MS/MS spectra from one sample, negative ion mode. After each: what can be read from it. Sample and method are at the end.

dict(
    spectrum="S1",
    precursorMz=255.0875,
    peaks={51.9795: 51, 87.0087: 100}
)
Ion formula C12H15O6-; adduct and structure open. A better scan would help confirm this. Confidence 0.92. The spectrum may be mixed. Retention time: 435 s. CE 30.
Peaks:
- m/z 87.0087 C3H3O3-

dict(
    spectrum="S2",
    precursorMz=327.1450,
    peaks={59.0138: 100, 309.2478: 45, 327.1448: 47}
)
Ion formula probably C16H23O7-. A better scan would help confirm this. Confidence 0.88. The spectrum may be mixed. Retention time: 435 s. CE 30.
Peaks:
- m/z 59.0138 C2H3O2-
- m/z 327.1448 C16H23O7- precursor

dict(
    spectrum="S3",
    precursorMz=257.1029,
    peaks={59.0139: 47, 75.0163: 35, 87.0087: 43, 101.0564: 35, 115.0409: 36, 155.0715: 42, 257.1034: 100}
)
Ion formula probably C12H17O6-. Confidence 0.65. The spectrum may be mixed. Retention time: 436 s. CE 30.
Candidates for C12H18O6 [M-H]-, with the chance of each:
- CCCCOC1=CC(C(O)COC(C)=O)OC1=O 0.10
- 8alpha-Acetoxy-5alpha-hydroxy-7-oxodecan-10-olide, CC(=O)OC1CC(C)OC(=O)CCC(O)CC1=O 0.04
- something else 0.86
Peaks:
- m/z 59.0139 C2H3O2-
- m/z 87.0087 C3H3O3-
- m/z 115.0409 C5H7O3-
- m/z 155.0715 C8H11O3-
- m/z 257.1034 C12H17O6- precursor

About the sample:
Mass spectrometer: Thermo Orbitrap ID-X Tribrid
Preparation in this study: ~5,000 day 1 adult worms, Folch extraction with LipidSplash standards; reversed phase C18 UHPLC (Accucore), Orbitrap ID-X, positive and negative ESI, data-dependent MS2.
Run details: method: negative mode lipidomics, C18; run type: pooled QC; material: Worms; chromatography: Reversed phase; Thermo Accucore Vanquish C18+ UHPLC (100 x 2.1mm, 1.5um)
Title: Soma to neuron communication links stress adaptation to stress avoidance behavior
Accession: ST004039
